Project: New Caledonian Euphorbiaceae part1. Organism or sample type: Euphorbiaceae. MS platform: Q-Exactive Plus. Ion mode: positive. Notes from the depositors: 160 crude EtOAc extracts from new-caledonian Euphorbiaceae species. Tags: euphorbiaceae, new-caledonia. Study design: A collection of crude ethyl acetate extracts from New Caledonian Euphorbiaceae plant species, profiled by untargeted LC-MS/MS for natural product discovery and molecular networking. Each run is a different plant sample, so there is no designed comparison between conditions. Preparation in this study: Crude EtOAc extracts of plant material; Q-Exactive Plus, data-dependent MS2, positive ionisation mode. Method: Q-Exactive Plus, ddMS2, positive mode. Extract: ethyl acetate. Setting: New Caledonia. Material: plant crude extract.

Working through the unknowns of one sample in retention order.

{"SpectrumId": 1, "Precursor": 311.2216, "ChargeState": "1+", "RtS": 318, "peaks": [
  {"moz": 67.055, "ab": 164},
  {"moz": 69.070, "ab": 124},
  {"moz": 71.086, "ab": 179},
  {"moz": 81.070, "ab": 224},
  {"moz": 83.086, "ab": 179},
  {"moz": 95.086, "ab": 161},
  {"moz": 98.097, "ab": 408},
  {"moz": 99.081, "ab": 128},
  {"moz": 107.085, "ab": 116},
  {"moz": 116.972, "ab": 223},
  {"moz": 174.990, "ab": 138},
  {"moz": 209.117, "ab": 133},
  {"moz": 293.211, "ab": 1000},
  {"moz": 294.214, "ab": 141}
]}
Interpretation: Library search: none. No confident formula. By mass alone: 98.097 C6H12N+, 83.086 C6H11+, 81.070 C6H9+, 71.086 C5H11+, 67.055 C5H7+.

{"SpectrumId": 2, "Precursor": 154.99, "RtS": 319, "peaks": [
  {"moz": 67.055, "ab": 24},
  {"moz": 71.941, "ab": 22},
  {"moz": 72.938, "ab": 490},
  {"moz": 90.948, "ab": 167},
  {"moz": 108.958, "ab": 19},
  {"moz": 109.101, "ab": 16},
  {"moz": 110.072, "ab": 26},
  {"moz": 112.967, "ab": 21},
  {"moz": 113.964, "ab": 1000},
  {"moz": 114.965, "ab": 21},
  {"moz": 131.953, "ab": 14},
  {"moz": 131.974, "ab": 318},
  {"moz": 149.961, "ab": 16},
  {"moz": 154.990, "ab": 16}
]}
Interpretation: Likely inorganic or metal-containing ion.

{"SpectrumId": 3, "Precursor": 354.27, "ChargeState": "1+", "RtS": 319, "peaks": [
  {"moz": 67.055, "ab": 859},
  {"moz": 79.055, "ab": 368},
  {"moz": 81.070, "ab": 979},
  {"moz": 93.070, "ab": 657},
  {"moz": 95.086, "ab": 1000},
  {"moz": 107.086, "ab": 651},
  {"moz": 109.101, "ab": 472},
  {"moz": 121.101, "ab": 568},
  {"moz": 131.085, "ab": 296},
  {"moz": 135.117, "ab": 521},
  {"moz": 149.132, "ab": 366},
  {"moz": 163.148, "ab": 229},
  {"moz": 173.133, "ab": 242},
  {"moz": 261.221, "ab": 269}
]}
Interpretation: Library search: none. No confident formula. By mass alone: 107.086 C8H11+, 95.086 C7H11+, 93.070 C7H9+, 81.070 C6H9+, 67.055 C5H7+.

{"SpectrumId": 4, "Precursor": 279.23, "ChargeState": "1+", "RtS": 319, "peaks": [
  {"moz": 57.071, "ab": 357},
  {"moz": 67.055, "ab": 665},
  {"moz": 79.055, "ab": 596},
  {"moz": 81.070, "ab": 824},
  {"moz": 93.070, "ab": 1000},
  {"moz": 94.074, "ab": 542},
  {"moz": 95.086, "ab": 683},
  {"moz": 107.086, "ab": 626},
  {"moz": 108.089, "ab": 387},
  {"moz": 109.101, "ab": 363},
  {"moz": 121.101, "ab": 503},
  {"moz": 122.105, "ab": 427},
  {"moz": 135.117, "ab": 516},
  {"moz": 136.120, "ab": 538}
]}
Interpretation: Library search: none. No confident formula. By mass alone: 135.117 C10H15+, 79.055 C6H7+, 67.055 C5H7+, 57.071 C4H9+.

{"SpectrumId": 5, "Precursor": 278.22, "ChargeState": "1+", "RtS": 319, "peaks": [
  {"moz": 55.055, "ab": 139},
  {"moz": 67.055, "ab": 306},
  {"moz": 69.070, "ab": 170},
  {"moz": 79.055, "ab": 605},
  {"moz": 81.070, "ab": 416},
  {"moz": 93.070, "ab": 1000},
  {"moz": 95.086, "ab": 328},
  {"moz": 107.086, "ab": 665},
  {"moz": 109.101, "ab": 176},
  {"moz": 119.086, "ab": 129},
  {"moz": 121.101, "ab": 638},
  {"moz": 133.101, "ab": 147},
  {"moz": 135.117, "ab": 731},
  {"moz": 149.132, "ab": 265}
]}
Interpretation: Composition C18H29O2+; not identified further. Likely class: Fatty Acyls. What was isolated is the M+1 isotope of that ion.

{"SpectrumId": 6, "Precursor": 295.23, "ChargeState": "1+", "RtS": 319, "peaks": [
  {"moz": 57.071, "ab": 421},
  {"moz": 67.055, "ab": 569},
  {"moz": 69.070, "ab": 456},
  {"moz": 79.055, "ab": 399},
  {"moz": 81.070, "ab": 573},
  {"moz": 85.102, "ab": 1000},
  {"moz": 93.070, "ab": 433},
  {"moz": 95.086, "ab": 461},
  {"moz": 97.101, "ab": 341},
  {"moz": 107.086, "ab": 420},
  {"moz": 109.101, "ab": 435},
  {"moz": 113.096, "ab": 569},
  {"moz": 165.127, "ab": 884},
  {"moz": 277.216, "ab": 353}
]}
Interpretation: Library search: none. No confident formula. By mass alone: 95.086 C7H11+, 85.102 C6H13+, 81.070 C6H9+, 69.070 C5H9+, 67.055 C5H7+.

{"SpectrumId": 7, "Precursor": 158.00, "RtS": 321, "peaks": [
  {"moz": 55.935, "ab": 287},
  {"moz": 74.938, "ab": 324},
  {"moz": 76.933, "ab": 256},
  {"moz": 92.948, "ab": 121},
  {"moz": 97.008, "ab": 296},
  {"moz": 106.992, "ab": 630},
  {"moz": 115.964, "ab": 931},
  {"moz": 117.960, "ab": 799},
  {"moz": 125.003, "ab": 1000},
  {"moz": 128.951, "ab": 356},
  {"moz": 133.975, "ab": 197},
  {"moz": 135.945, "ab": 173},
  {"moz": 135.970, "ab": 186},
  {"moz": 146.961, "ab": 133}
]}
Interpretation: Likely inorganic or metal-containing ion. This scan alone may not settle the call.

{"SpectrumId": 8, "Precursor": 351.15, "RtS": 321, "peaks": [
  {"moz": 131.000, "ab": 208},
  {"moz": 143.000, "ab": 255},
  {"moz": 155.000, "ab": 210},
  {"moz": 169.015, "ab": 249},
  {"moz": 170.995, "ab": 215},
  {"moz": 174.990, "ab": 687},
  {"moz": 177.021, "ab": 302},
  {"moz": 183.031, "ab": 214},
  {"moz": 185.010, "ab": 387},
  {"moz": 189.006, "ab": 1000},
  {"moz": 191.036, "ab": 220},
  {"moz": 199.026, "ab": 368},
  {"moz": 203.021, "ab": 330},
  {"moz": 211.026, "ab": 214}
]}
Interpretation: Probably not a sample metabolite as such: nickel adduct ion, NiC15H33O3S+.

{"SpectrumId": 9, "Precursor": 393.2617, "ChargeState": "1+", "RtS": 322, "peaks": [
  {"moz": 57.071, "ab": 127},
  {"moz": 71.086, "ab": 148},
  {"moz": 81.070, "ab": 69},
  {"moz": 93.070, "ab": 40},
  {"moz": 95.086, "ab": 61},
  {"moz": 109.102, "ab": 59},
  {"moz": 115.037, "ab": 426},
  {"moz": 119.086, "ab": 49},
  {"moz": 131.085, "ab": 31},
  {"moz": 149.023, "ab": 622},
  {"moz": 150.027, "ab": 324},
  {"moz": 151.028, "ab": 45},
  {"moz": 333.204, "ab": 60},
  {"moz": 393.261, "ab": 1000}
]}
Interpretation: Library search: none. No confident formula. By mass alone: 109.102 C8H13+, 95.086 C7H11+, 81.070 C6H9+, 71.086 C5H11+, 57.071 C4H9+.

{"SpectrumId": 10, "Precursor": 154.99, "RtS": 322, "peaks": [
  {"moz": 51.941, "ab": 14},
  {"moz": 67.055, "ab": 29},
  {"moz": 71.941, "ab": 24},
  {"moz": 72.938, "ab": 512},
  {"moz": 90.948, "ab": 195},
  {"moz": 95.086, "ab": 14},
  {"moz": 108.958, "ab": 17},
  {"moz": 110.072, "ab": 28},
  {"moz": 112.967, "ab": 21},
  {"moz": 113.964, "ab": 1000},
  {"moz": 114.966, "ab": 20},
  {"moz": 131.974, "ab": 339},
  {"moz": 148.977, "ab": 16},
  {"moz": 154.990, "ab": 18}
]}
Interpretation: Likely inorganic or metal-containing ion.

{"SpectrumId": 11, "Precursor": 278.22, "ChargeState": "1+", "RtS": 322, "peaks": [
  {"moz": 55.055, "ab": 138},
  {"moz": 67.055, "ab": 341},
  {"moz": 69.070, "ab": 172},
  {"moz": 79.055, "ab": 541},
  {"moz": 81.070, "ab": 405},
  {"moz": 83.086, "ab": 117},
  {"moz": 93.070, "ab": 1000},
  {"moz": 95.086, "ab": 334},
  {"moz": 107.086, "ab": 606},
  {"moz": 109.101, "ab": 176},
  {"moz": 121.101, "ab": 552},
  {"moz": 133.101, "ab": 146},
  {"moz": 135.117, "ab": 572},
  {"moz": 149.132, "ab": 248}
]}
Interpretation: Composition C18H29O2+; not identified further. Likely class: Fatty Acyls. What was isolated is the M+1 isotope of that ion.

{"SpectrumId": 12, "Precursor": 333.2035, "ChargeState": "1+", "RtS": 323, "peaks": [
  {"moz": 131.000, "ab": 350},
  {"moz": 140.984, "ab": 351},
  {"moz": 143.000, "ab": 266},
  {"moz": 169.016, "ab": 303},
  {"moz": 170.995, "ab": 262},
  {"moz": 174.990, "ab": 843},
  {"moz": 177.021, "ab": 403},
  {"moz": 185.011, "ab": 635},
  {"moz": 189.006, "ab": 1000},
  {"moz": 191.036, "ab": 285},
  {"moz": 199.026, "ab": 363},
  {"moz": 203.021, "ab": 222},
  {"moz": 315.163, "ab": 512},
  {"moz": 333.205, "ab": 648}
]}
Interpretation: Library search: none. No confident formula.

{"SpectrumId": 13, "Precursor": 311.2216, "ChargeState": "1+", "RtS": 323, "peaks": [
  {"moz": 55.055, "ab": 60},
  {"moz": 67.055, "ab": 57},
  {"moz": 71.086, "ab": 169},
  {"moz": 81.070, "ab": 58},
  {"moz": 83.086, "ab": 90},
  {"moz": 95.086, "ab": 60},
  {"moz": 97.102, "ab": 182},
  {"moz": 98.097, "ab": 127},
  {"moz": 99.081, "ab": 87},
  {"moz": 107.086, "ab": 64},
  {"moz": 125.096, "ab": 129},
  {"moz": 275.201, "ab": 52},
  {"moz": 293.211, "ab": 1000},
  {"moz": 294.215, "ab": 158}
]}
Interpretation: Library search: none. No confident formula. By mass alone: 125.096 C8H13O+, 98.097 C6H12N+, 97.102 C7H13+, 83.086 C6H11+, 71.086 C5H11+.

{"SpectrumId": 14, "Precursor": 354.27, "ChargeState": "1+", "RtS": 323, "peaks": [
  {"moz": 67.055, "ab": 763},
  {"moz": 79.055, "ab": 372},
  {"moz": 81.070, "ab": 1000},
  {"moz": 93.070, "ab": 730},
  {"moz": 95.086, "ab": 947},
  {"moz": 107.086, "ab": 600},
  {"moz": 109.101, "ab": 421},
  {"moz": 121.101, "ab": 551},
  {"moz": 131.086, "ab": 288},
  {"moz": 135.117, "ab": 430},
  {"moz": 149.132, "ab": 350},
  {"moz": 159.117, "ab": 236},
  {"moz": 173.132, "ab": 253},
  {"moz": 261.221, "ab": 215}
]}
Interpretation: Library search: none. No confident formula. By mass alone: 107.086 C8H11+, 95.086 C7H11+, 93.070 C7H9+, 81.070 C6H9+, 67.055 C5H7+.

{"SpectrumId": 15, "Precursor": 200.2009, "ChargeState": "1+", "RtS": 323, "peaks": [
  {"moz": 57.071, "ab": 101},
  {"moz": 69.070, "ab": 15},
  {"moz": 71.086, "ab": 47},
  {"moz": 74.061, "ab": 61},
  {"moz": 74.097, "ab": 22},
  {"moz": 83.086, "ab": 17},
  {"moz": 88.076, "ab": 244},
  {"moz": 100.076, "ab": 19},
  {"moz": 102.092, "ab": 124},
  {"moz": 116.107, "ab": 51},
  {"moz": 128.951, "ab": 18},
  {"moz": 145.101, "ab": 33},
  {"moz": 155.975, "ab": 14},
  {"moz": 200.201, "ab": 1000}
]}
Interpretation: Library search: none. No confident formula. By mass alone: 116.107 C6H14NO+, 102.092 C5H12NO+, 88.076 C4H10NO+, 74.061 C3H8NO+, 57.071 C4H9+.

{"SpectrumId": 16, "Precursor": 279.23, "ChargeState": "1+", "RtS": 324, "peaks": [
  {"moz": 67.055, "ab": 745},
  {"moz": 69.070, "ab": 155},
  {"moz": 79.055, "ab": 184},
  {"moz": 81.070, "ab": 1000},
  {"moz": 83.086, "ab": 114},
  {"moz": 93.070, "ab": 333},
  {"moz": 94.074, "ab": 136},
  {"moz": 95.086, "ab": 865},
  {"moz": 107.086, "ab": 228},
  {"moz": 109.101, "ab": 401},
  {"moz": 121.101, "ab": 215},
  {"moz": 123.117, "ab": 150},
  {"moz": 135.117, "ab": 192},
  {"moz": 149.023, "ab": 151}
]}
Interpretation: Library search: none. No confident formula. By mass alone: 135.117 C10H15+, 123.117 C9H15+, 79.055 C6H7+, 69.070 C5H9+, 67.055 C5H7+.

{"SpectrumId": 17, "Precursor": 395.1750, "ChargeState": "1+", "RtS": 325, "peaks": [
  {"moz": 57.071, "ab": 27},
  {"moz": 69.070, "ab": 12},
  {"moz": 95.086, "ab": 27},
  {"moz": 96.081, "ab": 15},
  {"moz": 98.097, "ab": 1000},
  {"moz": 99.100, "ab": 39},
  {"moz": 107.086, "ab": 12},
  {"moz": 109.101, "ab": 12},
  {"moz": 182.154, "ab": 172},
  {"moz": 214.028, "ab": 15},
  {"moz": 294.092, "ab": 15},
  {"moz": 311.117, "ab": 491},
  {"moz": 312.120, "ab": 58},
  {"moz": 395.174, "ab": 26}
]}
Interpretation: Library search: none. No confident formula. By mass alone: 98.097 C6H12N+.

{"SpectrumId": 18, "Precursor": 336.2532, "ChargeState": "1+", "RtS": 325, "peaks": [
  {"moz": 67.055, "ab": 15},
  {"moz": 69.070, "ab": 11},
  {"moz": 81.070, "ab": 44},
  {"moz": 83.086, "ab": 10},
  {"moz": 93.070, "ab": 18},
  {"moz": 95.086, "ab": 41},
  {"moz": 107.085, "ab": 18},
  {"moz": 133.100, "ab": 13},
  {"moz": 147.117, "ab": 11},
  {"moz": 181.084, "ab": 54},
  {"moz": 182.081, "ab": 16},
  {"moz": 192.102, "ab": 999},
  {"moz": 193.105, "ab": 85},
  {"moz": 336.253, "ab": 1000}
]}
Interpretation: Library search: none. No confident formula.

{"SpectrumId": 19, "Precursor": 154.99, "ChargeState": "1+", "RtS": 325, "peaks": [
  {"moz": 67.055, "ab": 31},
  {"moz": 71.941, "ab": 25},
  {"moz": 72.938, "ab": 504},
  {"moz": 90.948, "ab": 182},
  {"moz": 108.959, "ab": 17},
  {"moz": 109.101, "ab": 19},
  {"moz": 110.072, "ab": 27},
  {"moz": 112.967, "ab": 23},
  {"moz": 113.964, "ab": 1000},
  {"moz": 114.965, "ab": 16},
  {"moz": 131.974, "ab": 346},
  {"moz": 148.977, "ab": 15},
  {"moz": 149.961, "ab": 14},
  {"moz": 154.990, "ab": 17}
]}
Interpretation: Likely inorganic or metal-containing ion.

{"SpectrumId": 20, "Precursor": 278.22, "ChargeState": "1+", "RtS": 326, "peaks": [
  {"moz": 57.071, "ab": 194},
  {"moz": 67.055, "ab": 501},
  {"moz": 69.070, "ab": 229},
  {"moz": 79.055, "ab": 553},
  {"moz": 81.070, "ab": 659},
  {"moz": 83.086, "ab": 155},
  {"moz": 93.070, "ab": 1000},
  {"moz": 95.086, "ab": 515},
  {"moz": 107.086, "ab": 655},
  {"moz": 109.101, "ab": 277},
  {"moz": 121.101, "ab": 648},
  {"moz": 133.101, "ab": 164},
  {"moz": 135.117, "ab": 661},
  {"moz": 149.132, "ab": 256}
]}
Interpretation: Ion formula probably C18H29O2+. Likely class: Fatty Acyls. What was isolated is the M+1 isotope of that ion.

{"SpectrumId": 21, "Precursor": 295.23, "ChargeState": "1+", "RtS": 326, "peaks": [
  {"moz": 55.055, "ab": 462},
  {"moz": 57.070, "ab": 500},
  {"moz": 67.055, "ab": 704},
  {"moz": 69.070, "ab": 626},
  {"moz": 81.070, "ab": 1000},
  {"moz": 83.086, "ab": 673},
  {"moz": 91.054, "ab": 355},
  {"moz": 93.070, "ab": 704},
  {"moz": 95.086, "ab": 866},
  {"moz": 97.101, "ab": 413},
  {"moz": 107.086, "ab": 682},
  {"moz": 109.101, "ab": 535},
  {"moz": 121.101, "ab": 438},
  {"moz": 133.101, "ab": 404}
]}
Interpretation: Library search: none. No confident formula. By mass alone: 95.086 C7H11+, 93.070 C7H9+, 83.086 C6H11+, 81.070 C6H9+, 67.055 C5H7+.

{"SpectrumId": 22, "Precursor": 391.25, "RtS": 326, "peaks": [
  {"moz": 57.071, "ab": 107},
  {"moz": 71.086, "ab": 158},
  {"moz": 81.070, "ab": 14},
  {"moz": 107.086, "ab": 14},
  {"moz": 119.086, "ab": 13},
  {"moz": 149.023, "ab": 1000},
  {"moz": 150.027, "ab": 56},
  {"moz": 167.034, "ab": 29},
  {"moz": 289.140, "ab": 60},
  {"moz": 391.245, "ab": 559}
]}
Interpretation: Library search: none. No confident formula. By mass alone: 71.086 C5H11+, 57.071 C4H9+.

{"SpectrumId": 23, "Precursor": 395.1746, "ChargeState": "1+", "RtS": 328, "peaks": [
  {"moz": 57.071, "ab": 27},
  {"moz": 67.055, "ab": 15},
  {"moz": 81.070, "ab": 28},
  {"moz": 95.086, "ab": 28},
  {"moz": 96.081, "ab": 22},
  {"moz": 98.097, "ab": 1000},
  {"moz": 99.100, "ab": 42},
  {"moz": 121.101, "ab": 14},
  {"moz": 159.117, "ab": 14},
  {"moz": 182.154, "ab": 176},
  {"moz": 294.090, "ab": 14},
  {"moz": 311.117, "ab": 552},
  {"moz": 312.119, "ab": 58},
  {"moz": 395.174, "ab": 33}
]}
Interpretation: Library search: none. No confident formula. By mass alone: 98.097 C6H12N+.

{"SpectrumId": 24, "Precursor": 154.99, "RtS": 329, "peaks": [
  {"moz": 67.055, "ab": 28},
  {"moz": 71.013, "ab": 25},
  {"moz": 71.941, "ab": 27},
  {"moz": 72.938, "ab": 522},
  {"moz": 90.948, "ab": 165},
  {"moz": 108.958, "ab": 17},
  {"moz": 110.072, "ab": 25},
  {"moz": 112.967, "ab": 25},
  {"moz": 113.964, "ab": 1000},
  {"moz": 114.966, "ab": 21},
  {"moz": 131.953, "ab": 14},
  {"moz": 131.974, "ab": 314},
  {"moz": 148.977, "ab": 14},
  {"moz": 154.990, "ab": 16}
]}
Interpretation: Likely inorganic or metal-containing ion.

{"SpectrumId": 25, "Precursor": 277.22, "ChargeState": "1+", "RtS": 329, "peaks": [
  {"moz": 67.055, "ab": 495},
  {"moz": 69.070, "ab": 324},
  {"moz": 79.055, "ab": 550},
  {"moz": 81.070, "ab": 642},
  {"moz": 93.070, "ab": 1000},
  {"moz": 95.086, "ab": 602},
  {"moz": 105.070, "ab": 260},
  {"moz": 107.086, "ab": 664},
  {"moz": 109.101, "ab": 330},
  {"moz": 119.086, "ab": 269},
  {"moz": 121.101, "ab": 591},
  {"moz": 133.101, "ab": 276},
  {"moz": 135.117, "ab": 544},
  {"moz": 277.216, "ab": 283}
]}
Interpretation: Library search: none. No confident formula. By mass alone: 69.070 C5H9+, 67.055 C5H7+.

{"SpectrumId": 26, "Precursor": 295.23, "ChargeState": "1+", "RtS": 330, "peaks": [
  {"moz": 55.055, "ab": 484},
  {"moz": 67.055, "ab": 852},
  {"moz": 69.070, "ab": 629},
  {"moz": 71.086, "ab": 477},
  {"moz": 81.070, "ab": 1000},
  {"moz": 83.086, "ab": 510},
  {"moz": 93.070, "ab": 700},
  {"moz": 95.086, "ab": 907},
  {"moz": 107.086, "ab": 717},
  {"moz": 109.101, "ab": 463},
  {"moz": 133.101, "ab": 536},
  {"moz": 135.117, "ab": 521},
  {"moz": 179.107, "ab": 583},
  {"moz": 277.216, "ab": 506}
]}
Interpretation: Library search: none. No confident formula. By mass alone: 95.086 C7H11+, 93.070 C7H9+, 81.070 C6H9+, 69.070 C5H9+, 67.055 C5H7+.

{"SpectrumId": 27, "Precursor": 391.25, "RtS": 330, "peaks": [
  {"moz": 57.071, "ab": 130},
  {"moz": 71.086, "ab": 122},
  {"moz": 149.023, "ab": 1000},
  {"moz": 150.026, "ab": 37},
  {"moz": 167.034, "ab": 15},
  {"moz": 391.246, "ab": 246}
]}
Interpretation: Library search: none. No confident formula. By mass alone: 71.086 C5H11+, 57.071 C4H9+.

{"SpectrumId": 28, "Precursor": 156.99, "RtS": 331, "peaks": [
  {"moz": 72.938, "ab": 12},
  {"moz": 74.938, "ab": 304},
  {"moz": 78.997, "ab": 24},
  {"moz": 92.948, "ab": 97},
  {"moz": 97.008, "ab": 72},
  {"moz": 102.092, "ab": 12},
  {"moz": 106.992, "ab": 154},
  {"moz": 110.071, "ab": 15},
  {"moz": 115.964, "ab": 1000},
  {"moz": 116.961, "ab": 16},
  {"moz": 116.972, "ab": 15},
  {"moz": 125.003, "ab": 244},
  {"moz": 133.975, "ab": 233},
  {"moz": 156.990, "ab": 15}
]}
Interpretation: Likely inorganic or metal-containing ion. This scan alone may not settle the call.

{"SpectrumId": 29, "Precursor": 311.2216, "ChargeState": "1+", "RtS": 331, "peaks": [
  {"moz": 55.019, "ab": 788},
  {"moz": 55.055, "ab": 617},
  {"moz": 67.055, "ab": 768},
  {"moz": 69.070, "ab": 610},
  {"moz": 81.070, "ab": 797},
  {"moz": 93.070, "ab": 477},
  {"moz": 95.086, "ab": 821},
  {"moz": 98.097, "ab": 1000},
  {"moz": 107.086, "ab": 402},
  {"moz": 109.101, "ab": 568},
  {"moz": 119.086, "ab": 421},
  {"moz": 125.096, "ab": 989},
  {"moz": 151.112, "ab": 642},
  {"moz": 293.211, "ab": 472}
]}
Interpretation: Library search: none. No confident formula. By mass alone: 125.096 C8H13O+, 98.097 C6H12N+, 95.086 C7H11+, 81.070 C6H9+, 67.055 C5H7+.
